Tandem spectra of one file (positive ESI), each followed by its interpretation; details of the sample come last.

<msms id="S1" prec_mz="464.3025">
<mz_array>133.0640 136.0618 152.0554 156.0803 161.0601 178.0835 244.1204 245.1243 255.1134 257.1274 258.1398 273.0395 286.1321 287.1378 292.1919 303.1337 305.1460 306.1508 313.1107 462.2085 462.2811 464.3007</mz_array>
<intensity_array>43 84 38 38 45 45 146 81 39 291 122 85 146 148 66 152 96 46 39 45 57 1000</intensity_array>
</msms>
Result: Tentative composition C26H42NO6+. A better scan would help confirm this. Observed at 4.3 min.

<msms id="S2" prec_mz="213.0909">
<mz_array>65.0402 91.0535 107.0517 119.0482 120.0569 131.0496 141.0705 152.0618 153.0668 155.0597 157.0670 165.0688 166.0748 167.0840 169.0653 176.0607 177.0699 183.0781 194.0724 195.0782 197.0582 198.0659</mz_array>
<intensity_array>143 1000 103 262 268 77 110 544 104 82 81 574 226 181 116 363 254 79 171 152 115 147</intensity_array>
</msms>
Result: Likely formula C14H12O2 ([M+H]+, ion C14H13O2+). Estimated probability 0.89. Observed at 3.9 min.
Annotated peaks: 91.0535 C7H7+ loss of C7H6O2 | 119.0482 C8H7O+ loss of C6H6O | 131.0496 C9H7O+ loss of C5H6O | 141.0705 C11H9+ loss of C3H4O2 | 165.0688 C13H9+ loss of CH4O2 | 169.0653 C12H9O+ loss of C2H4O | 177.0699 C14H9+ loss of 2 H2O | 197.0582 C13H9O2+ loss of CH4
Ranked candidates for C14H12O2 [M+H]+: 8% 3-[(E)-2-(4-hydroxyphenyl)ethenyl]phenol, Oc1ccc(C=Cc2cccc(O)c2)cc1 | 7% stilbene-4,4'-diol, Oc1ccc(C=Cc2ccc(O)cc2)cc1 | 85% none of these

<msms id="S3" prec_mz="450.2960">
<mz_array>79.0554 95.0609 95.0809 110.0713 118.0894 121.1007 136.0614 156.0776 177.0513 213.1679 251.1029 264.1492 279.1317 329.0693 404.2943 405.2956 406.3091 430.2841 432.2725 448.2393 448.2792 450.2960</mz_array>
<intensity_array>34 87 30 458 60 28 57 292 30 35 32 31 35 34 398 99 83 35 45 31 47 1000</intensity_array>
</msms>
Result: Likely formula C24H39N3O5 ([M+H]+, ion C24H40N3O5+). Estimated probability 0.76. Observed at 4.3 min.
Annotated peaks: 79.0554 C6H7+ | 95.0609 C5H7N2+ | 110.0713 C5H8N3+ | 121.1007 C9H13+ | 136.0614 C4H10NO4+ | 156.0776 C6H10N3O2+ | 177.0513 C5H9N2O5+ | 251.1029 C12H15N2O4+ loss of C12H25NO | 279.1317 C14H19N2O4+ loss of C10H21NO | 406.3091 C23H40N3O3+ loss of CO2 | 450.2960 C24H40N3O5+ precursor

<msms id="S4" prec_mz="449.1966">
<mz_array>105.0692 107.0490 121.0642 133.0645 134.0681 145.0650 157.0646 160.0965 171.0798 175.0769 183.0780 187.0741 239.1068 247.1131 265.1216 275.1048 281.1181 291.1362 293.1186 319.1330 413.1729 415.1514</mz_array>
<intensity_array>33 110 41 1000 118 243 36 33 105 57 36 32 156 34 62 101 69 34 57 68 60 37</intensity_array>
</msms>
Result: Likely formula C27H28O6 ([M+H]+, ion C27H29O6+). Estimated probability 0.87. Observed at 4.4 min.
Annotated peaks: 107.0490 C7H7O+ | 121.0642 C8H9O+ | 133.0645 C9H9O+ | 145.0650 C10H9O+ | 171.0798 C12H11O+ | 239.1068 C16H15O2+ | 265.1216 C18H17O2+ loss of C9H12O4 | 275.1048 C19H15O2+ loss of C8H14O4 | 281.1181 C18H17O3+ loss of C9H12O3 | 293.1186 C19H17O3+ loss of C8H12O3 | 319.1330 C21H19O3+ loss of C6H10O3 | 413.1729 C27H25O4+ loss of 2 H2O

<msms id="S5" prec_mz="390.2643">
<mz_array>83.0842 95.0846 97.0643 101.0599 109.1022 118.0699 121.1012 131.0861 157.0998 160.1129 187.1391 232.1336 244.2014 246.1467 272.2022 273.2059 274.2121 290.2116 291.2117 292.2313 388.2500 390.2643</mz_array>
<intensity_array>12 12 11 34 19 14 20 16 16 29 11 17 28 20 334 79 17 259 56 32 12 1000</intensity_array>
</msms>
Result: Likely formula C23H35NO4 ([M+H]+, ion C23H36NO4+). Estimated probability 0.78. Observed at 4.5 min.
Annotated peaks: 101.0599 C5H9O2+ | 109.1022 C8H13+ | 121.1012 C9H13+ | 131.0861 C10H11+ | 160.1129 C11H14N+ | 232.1336 C14H18NO2+ loss of C9H18O2 | 272.2022 C18H26NO+ loss of C5H10O3 | 290.2116 C18H28NO2+ loss of C5H8O2 | 291.2117 C22H27+ loss of CH9NO4 | 390.2643 C23H36NO4+ precursor

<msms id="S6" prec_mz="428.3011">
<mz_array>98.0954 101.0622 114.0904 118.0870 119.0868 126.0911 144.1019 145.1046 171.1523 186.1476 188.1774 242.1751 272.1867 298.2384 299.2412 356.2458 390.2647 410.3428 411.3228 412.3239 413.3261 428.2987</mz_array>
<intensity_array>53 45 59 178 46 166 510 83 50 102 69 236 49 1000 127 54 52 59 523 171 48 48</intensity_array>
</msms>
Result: Tentative composition C23H42NO6+. Estimated probability 0.50. Observed at 4.3 min.
Annotated peaks: 98.0954 C6H12N+ | 114.0904 C6H12NO+ | 118.0870 C5H12NO2+ | 119.0868 C9H11+ | 126.0911 C7H12NO+ | 144.1019 C7H14NO2+ | 186.1476 C10H20NO2+ | 242.1751 C13H24NO3+ loss of C10H18O3 | 272.1867 C14H26NO4+ loss of C9H16O2 | 298.2384 C17H32NO3+ loss of C6H10O3 | 356.2458 C19H34NO5+ loss of C4H8O | 428.2987 C23H42NO6+ precursor

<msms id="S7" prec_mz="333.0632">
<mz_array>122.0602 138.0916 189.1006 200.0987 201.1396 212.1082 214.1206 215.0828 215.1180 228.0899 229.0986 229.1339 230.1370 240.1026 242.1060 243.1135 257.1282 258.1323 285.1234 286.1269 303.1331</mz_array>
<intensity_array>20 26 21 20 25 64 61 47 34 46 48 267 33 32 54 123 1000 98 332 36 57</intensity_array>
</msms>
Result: Ion formula C12H14N4NaO4S+; adduct and structure open. This ion alone may not settle the call. Some main peaks are unassigned, so the spectrum may be mixed. Observed at 3.9 min.

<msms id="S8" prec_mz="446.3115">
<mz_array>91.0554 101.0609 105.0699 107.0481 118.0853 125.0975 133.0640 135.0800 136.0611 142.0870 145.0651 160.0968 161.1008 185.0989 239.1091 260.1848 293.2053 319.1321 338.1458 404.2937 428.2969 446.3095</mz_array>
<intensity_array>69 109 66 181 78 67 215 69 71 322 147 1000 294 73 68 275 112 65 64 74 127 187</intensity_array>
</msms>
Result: Tentative composition C23H44NO7+. Estimated probability 0.57. Observed at 4.3 min.
Annotated peaks: 91.0554 C7H7+ | 101.0609 C5H9O2+ | 105.0699 C8H9+ | 107.0481 C7H7O+ | 118.0853 C5H12NO2+ | 133.0640 C9H9O+ | 135.0800 C9H11O+ | 136.0611 C4H10NO4+ | 142.0870 C7H12NO2+ | 145.0651 C10H9O+ | 160.0968 C7H14NO3+ | 260.1848 C13H26NO4+ loss of C10H18O3 | 446.3095 C23H44NO7+ precursor

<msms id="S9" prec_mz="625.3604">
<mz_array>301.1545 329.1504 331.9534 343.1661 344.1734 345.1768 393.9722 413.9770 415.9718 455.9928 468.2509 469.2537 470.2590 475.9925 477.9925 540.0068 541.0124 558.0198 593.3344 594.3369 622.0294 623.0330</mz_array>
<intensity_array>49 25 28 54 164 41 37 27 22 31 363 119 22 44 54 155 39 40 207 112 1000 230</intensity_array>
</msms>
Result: Ion formula C34H49N4O7+; adduct and structure open. A better scan would help confirm this. Some main peaks are unassigned, so the spectrum may be mixed. Observed at 4.2 min.

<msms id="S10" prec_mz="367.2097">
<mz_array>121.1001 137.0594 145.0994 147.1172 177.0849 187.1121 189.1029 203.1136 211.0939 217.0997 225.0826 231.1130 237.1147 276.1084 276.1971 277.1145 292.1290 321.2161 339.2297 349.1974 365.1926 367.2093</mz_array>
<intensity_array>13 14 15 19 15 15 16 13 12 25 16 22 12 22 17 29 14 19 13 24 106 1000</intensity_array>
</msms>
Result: Tentative composition C18H32NaO6+. A better scan would help confirm this. Observed at 4.1 min.

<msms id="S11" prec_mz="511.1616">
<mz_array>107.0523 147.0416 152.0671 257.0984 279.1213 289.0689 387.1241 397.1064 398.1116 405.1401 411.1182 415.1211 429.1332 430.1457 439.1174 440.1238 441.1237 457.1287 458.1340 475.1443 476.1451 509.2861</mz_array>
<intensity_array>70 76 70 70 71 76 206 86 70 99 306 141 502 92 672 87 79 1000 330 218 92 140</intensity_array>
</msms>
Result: Tentative composition C27H27O10+. Estimated probability 0.61. Observed at 4.0 min.
Annotated peaks: 279.1213 C15H19O5+ | 289.0689 C15H13O6+ | 387.1241 C24H19O5+ loss of C3H8O5 | 397.1064 C25H17O5+ loss of C2H10O5 | 429.1332 C26H21O6+ loss of CH6O4 | 439.1174 C27H19O6+ loss of H8O4 | 457.1287 C27H21O7+ loss of 3 H2O

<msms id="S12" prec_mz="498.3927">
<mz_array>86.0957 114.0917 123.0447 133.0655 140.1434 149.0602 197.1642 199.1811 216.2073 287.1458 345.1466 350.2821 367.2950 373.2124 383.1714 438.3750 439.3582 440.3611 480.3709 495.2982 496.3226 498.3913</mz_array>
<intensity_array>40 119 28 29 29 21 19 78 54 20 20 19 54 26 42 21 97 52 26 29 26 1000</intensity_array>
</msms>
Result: Low-mass fragments fit 140.1434 C9H18N+, 123.0447 C7H7O2+, 86.0957 C5H12N+. Possible markers: 86.0957 (leucine or isoleucine immonium). No formula scored well. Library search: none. Observed at 4.2 min.

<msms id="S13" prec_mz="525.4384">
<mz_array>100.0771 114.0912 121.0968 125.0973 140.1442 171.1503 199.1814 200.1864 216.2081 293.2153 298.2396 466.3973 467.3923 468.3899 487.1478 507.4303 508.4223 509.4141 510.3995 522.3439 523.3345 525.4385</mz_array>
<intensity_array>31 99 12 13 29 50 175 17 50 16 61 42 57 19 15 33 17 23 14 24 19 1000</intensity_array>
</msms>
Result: Precursor loses H2O to 507.4303. Low-mass fragments fit 171.1503 C9H19N2O+, 140.1442 C9H18N+, 125.0973 C8H13O+, 121.0968 C4H13N2O2+. Formula candidates: C29H57N4O4+, score 0.35; C34H57N2O2+, score 0.35. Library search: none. Observed at 4.4 min.

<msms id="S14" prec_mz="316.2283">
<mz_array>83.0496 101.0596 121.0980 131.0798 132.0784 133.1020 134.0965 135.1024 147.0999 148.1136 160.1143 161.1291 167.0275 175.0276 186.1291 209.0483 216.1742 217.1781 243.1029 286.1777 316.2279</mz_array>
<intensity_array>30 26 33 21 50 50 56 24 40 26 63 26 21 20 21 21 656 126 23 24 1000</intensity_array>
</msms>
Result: Ion formula C20H30NO2+; adduct and structure open. A better scan would help confirm this. Estimated probability 0.97. Observed at 4.1 min.
Annotated peaks: 83.0496 C5H7O+ | 133.1020 C10H13+ loss of C10H17NO2 | 134.0965 C9H12N+ loss of C11H18O2 | 216.1742 C15H22N+ loss of C5H8O2 | 316.2279 C20H30NO2+ precursor

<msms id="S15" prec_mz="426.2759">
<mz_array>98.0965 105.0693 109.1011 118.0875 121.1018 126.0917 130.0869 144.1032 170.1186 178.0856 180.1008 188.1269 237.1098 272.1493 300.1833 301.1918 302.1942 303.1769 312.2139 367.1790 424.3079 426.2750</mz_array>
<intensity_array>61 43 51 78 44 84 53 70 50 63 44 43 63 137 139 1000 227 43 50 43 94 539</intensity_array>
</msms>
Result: Low-mass fragments fit 130.0869 C6H12NO2+, 118.0875 C5H12NO2+, 109.1011 C8H13+, 98.0965 C6H12N+. No formula scored well. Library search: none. Observed at 4.5 min.

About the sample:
Species: Ceratotherium simum simum
MS platform: maXis
Preparation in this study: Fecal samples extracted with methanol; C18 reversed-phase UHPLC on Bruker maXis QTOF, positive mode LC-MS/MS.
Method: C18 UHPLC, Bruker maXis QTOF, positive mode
Extract: methanol
Material: feces
Title: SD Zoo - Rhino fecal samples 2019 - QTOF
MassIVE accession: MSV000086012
